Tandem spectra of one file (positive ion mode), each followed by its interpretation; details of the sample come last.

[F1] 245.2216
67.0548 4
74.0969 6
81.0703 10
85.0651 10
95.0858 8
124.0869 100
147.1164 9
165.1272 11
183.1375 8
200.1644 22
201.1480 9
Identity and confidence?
Mass differences fit C2H7N to 200.1644. Small ions: 85.0651 C5H9O+, 74.0969 C4H12N+. tR 204 s.

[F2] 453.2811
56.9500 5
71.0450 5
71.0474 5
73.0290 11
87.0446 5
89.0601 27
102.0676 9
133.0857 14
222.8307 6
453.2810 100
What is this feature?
Small ions: 133.0857 C6H13O3+, 89.0601 C4H9O2+. Possible markers: 133.0857 (polyethylene glycol unit), 89.0601 (polyethylene glycol unit). tR 198 s.

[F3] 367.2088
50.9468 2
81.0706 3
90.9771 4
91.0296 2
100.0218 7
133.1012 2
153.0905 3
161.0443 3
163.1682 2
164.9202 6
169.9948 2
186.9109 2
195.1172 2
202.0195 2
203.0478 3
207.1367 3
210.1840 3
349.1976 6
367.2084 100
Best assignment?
Best ion formula, uncertain: C18H32NaO6+. A better scan would help confirm this. tR 199 s.

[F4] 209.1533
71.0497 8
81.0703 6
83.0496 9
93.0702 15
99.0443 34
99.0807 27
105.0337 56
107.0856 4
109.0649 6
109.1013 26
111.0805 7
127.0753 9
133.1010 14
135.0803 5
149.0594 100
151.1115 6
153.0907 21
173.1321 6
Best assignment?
Likely formula C13H20O2 ([M+H]+, ion C13H21O2+). Estimated probability 0.88. tR 199 s.
Fragment ions: 71.0497 C4H7O+ | 81.0703 C6H9+ | 83.0496 C5H7O+ | 93.0702 C7H9+ | 99.0443 C5H7O2+ | 99.0807 C6H11O+ | 105.0337 C7H5O+ | 107.0856 C8H11+ | 109.0649 C7H9O+ | 109.1013 C8H13+ | 111.0805 C7H11O+ | 127.0753 C7H11O2+ | 133.1010 C10H13+ | 135.0803 C9H11O+ | 151.1115 C10H15O+ | 153.0907 C9H13O2+ | 173.1321 C13H17+

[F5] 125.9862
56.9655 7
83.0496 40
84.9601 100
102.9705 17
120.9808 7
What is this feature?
Reads as inorganic or metal-containing ion. A better scan would help confirm this. Estimated probability 0.78. tR 200 s.

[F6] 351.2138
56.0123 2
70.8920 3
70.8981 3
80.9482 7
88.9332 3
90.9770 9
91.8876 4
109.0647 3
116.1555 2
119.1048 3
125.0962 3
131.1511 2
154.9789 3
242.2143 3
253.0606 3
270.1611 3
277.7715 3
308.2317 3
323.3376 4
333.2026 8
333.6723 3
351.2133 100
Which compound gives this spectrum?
Best ion formula, uncertain: C18H32NaO5+. This ion alone may not settle the call. tR 201 s.

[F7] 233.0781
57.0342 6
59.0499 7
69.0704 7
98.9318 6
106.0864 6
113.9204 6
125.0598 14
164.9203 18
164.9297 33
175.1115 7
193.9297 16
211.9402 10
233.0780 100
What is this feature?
Composition C11H14NaO4+; not identified further. A better scan would help confirm this. tR 207 s.

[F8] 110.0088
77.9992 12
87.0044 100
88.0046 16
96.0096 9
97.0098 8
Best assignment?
Likely magnesium adduct ion: MgC3H4NO2+. Estimated probability 0.94. tR 209 s.

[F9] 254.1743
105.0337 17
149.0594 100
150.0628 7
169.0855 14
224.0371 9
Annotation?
Likely formula C14H20O3 ([M+NH4]+, ion C14H24NO3+). Some main peaks are unassigned, so the spectrum may be mixed. tR 199 s.

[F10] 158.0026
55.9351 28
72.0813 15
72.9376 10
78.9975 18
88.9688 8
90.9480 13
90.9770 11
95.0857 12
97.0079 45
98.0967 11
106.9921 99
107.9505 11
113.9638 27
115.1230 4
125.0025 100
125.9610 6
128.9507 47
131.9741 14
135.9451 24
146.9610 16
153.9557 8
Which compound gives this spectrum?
Unassigned. tR 200 s.

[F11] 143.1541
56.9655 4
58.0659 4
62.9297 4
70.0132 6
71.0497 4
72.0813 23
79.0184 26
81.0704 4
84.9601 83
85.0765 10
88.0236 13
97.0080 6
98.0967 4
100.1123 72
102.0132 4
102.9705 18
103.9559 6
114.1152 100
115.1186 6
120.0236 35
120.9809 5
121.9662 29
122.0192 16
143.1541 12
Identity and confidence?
Likely formula C8H18N2 ([M+H]+, ion C8H19N2+). Some main peaks are unassigned, so the spectrum may be mixed. tR 198 s.

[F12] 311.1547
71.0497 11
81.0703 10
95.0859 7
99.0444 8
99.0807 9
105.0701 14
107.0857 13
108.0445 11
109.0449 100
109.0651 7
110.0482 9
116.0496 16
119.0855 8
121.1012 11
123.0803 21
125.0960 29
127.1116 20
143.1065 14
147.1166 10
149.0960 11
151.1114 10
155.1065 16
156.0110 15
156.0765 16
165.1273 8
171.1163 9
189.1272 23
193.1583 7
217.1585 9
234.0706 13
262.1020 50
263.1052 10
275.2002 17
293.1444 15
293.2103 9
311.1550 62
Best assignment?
Tentatively N-desmethyl-citalopram, CNCCCC1(c2ccc(F)cc2)OCc2cc(C#N)ccc21 (C19H19FN2O, [M+H]+). Likely class: Benzene and substituted derivatives. Estimated probability 0.58. tR 207 s.
Fragment ions: 71.0497 C4H7O+ | 81.0703 C6H9+ | 95.0859 C7H11+ | 99.0807 C6H11O+ | 108.0445 C6H6NO+ | 109.0449 C7H6F+ | 109.0651 C7H9O+ | 116.0496 C8H6N+ | 119.0855 C9H11+ | 121.1012 C9H13+ | 123.0803 C8H11O+ | 125.0960 C8H13O+ | 127.1116 C8H15O+ | 147.1166 C11H15+ | 149.0960 C10H13O+ | 151.1114 C10H15O+ | 165.1273 C11H17O+ | 171.1163 C13H15+ | 189.1272 C13H17O+ | 234.0706 C16H9FN+ | 262.1020 C18H13FN+ | 293.1444 C19H18FN2+ | 311.1550 C19H20FN2O+ precursor
Candidates for C19H19FN2O [M+H]+, with the chance of each: N-desmethyl-citalopram, CNCCCC1(c2ccc(F)cc2)OCc2cc(C#N)ccc21, p=0.58 | [C-]#[N+]c1ccc2c(c1)COC2(CCCNC)c1ccc(F)cc1, p=0.27 | none of these, p=0.15

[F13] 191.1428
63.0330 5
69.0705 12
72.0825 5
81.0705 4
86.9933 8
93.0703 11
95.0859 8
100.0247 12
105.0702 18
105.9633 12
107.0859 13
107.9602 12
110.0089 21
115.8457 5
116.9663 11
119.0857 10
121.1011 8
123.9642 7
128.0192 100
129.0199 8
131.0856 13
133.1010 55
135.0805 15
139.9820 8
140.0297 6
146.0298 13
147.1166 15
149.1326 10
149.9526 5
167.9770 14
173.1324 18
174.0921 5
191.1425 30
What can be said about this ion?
Composition C13H19O+; not identified further. tR 200 s.

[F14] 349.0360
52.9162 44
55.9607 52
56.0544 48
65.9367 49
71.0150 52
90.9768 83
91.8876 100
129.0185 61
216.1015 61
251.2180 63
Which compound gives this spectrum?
Composition C12H14KN4O4S+; not identified further. This ion alone may not settle the call. tR 204 s.

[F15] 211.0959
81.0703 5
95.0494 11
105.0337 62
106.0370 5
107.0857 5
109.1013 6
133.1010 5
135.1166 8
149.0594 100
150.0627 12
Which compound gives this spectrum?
[M+H]+ of C11H14O4, probably 2-(2-Hydroxyethoxy)ethyl benzoate, O=C(OCCOCCO)c1ccccc1. Likely class: Benzene and substituted derivatives. Estimated probability 0.73. tR 204 s.
Fragment ions: 81.0703 C6H9+ | 95.0494 C6H7O+ | 105.0337 C7H5O+ benzoyl | 107.0857 C8H11+ | 109.1013 C8H13+ | 133.1010 C10H13+ | 149.0594 C9H9O2+ (*CCOC(=O)c1ccccc1)
Candidates for C11H14O4 [M+H]+, with the chance of each: 2-(2-Hydroxyethoxy)ethyl benzoate, O=C(OCCOCCO)c1ccccc1, p=0.73 | none of these, p=0.27

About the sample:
Species: Homo sapiens
MS platform: Q Exactive
Study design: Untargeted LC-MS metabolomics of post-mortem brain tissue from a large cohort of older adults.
Material: brain tissue
Data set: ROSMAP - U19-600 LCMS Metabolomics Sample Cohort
Keywords: brain
